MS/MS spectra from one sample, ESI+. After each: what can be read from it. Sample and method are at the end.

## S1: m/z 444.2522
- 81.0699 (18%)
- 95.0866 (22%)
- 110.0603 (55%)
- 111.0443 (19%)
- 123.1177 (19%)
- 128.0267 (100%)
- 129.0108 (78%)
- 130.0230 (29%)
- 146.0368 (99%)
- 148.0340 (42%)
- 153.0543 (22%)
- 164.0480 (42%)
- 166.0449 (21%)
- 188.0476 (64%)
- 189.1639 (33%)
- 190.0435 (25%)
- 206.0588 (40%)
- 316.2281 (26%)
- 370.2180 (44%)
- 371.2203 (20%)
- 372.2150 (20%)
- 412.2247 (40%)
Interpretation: Low-mass fragments fit 123.1177 C9H15+, 111.0443 C6H7O2+, 110.0603 C6H8NO+, 81.0699 C6H9+. Retention 7.3 min.

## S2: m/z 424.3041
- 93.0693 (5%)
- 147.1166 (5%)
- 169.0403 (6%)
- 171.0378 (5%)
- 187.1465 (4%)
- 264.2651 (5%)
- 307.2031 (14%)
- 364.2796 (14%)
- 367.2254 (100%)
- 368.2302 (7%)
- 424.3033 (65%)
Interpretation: Composition C22H43NNaO5+; not identified further. Another ion of the same compound would help confirm this. Much of the strong signal is not assigned to this ion. Retention 7.6 min.

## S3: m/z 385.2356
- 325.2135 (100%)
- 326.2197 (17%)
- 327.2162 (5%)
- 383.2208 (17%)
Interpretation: Composition C22H34NaO4+; not identified further. Retention 7.7 min.

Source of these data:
Organism: Kyphosus
Acquired on: maXis
Extract: 50% MeOH/H2O
Material: gut digesta
Method: polar C18, ESI positive, DDA, maXis HD
Gut section: stomach
Title: Fishgut Samples from Kona June 2019
